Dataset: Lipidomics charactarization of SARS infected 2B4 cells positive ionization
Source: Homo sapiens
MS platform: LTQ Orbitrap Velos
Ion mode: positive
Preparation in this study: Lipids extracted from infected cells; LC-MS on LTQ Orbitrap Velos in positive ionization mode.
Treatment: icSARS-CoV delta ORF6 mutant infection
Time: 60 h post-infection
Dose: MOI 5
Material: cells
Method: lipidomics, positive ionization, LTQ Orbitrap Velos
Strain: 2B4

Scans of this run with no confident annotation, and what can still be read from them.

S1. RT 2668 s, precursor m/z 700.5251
# +++, > 50 %
364.2605 [C18H39NO4P+]
# ++, 10–50 %
337.2681 682.5820
# +, ≤ 10 %
362.2394 390.2786 [C20H41NO4P+]
Which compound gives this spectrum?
Ion formula probably C39H75NO7P+. Likely class: Glycerophospholipids.

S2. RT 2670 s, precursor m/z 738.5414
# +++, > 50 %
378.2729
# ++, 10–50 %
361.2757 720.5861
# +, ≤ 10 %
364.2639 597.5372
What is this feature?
Ion formula probably C42H77NO7P+.

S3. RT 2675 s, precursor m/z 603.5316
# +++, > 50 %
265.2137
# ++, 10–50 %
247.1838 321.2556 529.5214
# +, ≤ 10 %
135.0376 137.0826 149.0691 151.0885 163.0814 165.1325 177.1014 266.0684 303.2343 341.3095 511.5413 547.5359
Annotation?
Ion formula probably C39H71O4+. A better scan would help confirm this.

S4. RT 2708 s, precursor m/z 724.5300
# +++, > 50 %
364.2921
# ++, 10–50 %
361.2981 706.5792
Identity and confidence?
Ion formula probably C41H75NO7P+. A better scan would help confirm this.

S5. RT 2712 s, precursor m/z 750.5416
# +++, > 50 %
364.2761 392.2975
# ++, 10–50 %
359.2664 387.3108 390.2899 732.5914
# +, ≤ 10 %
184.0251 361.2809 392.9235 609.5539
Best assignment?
Ion formula probably C43H77NO7P+.

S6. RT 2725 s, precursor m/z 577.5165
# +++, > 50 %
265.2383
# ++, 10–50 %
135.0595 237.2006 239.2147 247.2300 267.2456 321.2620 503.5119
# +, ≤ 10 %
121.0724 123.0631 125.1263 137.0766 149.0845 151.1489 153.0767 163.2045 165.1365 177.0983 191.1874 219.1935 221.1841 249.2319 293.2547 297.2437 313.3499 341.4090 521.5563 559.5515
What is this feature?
Ion formula C37H69O4+; adduct and structure open. A better scan would help confirm this.

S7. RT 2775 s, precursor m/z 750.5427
# +++, > 50 %
364.2540 392.2837
# ++, 10–50 %
359.2458 [C22H33NO3+•] 387.2759 390.2795 [C27H36NO+] 609.5613 [C42H73O2+ (CH4NO5P lost)] 732.5785
# +, ≤ 10 %
184.0198 266.2472 361.2441 365.2726
Annotation?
Ion formula probably C43H77NO7P+. Likely class: Glycerophospholipids. A better scan would help confirm this.

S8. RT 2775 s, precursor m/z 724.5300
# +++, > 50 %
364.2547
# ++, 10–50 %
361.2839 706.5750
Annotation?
Ion formula probably C41H75NO7P+.

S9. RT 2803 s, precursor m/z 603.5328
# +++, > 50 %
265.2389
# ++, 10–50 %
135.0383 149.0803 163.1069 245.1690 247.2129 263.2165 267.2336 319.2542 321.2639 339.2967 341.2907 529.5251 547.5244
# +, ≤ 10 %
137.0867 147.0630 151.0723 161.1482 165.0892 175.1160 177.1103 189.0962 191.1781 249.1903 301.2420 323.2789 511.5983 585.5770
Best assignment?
Ion formula probably C39H71O4+. Some main peaks are unassigned, so the spectrum may be mixed.

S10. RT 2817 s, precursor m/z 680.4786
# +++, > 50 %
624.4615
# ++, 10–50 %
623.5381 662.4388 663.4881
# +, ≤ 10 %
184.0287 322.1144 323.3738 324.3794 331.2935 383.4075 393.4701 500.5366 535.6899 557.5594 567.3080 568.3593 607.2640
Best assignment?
Ion formula probably C42H67NO4P+. Another ion of the same compound would help confirm this.

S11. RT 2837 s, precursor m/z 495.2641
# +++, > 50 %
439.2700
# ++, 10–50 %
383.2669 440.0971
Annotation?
Ion formula C30H40O4P+; adduct and structure open. A better scan would help confirm this. Some main peaks are unassigned, so the spectrum may be mixed.

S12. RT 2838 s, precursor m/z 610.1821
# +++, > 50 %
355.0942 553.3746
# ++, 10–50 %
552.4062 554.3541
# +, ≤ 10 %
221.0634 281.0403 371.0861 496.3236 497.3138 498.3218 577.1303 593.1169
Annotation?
Reads as siloxane background ion. A better scan would help confirm this.

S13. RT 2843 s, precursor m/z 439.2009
# +++, > 50 %
327.0787 [C18H16O4P+ (C8H16 lost)] 383.1413 [C22H24O4P+ (C4H8 lost)] 439.2040 [precursor]
# ++, 10–50 %
328.0821 384.1446
What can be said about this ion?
C26H32O4P+; most likely C26H31O4P as [M+H]+. No structure assigned.
Structure candidates for C26H31O4P [M+H]+, most likely first: bis(4-tert-butylphenyl) phenyl phosphate, CC(C)(C)c1ccc(OP(=O)(Oc2ccccc2)Oc2ccc(C(C)(C)C)cc2)cc1 (30%); bis(2-tert-butylphenyl) phenyl phosphate, CC(C)(C)c1ccccc1OP(=O)(Oc1ccccc1)Oc1ccccc1C(C)(C)C (12%); (2,4-ditert-butylphenyl) diphenyl phosphate, CC(C)(C)c1ccc(OP(=O)(Oc2ccccc2)Oc2ccccc2)c(C(C)(C)C)c1 (3%); none of these (55%)

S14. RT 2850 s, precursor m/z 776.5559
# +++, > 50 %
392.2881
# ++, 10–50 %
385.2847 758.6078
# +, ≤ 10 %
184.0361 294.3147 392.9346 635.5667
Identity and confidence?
Ion formula probably C45H79NO7P+. A better scan would help confirm this. Some main peaks are unassigned, so the spectrum may be mixed.

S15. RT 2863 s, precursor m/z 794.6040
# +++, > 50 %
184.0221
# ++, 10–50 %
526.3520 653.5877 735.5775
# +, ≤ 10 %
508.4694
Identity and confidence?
Ion formula probably C46H85NO7P+. A better scan would help confirm this. Some main peaks are unassigned, so the spectrum may be mixed.

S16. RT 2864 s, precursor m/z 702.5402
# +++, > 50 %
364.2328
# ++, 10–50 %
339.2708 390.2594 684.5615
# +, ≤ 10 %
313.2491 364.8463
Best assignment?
Ion formula probably C39H77NO7P+. A better scan would help confirm this.

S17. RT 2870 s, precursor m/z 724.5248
# +++, > 50 %
364.2653 [C25H34NO+]
# ++, 10–50 %
361.2782 681.5311 706.5736
# +, ≤ 10 %
184.0486 185.0281 186.0223 665.5278
What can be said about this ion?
C39H76NNaO7P+; most likely C39H76NO7P as [M+Na]+. No structure assigned. Likely class: Glycerophospholipids. A better scan would help confirm this.

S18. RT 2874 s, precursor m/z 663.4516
# +++, > 50 %
495.2649 [C30H40O4P+ (C12H24 lost)]
# ++, 10–50 %
439.2029 [C26H32O4P+] 551.3279 [C34H48O4P+ (C8H16 lost)]
# +, ≤ 10 %
607.3902 [C38H56O4P+ (C4H8 lost)]
Best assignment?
[M+H]+ of C42H63O4P; probably Tris(2,4-di-tert-butylphenyl)phosphate, CC(C)(C)c1ccc(OP(=O)(Oc2ccc(C(C)(C)C)cc2C(C)(C)C)Oc2ccc(C(C)(C)C)cc2C(C)(C)C)c(C(C)(C)C)c1 or a near isomer. Likely class: Organic phosphoric acids and derivatives.
Structure candidates for C42H63O4P [M+H]+, most likely first: Tris(2,4-di-tert-butylphenyl)phosphate, CC(C)(C)c1ccc(OP(=O)(Oc2ccc(C(C)(C)C)cc2C(C)(C)C)Oc2ccc(C(C)(C)C)cc2C(C)(C)C)c(C(C)(C)C)c1 (40%); tris(3,5-ditert-butylphenyl) phosphate, CC(C)(C)c1cc(OP(=O)(Oc2cc(C(C)(C)C)cc(C(C)(C)C)c2)Oc2cc(C(C)(C)C)cc(C(C)(C)C)c2)cc(C(C)(C)C)c1 (4%); none of these (56%)

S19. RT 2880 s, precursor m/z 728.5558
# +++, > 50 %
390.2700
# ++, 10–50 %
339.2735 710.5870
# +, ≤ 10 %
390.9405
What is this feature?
Ion formula probably C41H79NO7P+.
